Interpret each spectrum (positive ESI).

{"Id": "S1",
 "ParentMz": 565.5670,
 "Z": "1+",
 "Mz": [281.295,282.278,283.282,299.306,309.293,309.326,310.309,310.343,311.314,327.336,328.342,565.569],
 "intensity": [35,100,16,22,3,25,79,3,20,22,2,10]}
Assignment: Fragments: 310.309 C20H40NO+, 282.278 C18H36NO+, 281.295 C18H37N2+. Likely N-[2-(hexadecanoylamino)ethyl]octadecanamide, CCCCCCCCCCCCCCCCCC(=O)NCCNC(=O)CCCCCCCCCCCCCCC or a close isomer (C36H72N2O2, [M+H]+). Likely class: Fatty Acyls. Observed at 362 s.
Possible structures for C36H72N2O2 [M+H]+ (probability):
N-[2-(hexadecanoylamino)ethyl]octadecanamide, CCCCCCCCCCCCCCCCCC(=O)NCCNC(=O)CCCCCCCCCCCCCCC: 0.73
none of these: 0.27

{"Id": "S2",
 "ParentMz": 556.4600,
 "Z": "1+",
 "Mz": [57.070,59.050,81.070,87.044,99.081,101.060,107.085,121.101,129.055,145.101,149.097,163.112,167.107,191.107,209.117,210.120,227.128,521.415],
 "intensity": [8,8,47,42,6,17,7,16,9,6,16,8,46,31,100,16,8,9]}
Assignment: Peaks explained: 209.117 C12H17O3+, 167.107 C10H15O2+, 87.044 C4H7O2+, 81.070 C6H9+. Likely formula C32H58O6 ([M+NH4]+, ion C32H62NO6+). Observed at 360 s.

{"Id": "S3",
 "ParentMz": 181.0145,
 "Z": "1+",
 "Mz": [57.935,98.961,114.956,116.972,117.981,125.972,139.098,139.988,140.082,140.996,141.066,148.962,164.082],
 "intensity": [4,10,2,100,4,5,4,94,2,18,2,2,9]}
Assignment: Reads as inorganic or metal-containing ion. Observed at 358 s.

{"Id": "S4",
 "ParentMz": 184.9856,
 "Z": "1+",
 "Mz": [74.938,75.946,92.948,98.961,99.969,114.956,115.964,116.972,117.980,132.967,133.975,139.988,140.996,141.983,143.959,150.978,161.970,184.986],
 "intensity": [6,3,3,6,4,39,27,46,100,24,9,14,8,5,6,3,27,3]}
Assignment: Reads as inorganic or metal-containing ion. Observed at 358 s.

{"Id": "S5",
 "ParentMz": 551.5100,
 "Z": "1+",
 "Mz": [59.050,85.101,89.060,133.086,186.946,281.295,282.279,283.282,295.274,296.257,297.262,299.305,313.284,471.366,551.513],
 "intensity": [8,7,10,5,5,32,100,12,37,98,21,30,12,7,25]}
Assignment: Fragments: 313.284 C18H37N2O2+, 299.305 C18H39N2O+, 296.257 C18H34NO2+, 295.274 C18H35N2O+, 282.279 C18H36NO+, 281.295 C18H37N2+. Ion formula probably C34H67N2O3+. Observed at 355 s.

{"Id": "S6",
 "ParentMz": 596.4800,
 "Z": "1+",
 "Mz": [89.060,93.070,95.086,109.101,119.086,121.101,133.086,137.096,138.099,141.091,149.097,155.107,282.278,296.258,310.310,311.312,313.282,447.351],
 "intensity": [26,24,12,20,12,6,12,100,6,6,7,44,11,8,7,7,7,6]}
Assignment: Low-mass fragments fit 119.086 C9H11+, 109.101 C8H13+, 95.086 C7H11+, 93.070 C7H9+, 89.060 C4H9O2+. Formula: undetermined. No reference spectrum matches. Observed at 354 s.

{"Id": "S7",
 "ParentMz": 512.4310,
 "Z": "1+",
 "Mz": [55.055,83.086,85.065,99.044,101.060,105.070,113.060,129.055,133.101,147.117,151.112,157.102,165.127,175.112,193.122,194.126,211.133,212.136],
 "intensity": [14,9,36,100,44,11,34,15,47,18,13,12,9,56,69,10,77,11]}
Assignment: Fragments: 211.133 C12H19O3+, 193.122 C12H17O2+, 175.112 C12H15O+, 99.044 C5H7O2+. Likely formula C30H54O5 ([M+NH4]+, ion C30H58NO5+). Observed at 354 s.

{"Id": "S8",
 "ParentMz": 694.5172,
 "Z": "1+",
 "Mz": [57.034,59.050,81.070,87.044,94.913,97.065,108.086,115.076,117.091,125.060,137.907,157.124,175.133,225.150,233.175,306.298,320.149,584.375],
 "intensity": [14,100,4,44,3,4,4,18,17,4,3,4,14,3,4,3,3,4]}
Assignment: Low-mass fragments fit 87.044 C4H7O2+, 59.050 C3H7O+, 57.034 C3H5O+. Tentative formulas, best first: C40H73NO6P+ 0.58. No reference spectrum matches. Observed at 355 s.

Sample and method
Organism or sample type: Homo sapiens
MS platform: Q Exactive
Time: day 5
Material: oral cavity swab
Method: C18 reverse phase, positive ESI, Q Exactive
Extract: ethanol-water (9:1)
Keywords: SEED, untargeted metabolomics, fecal
Accession: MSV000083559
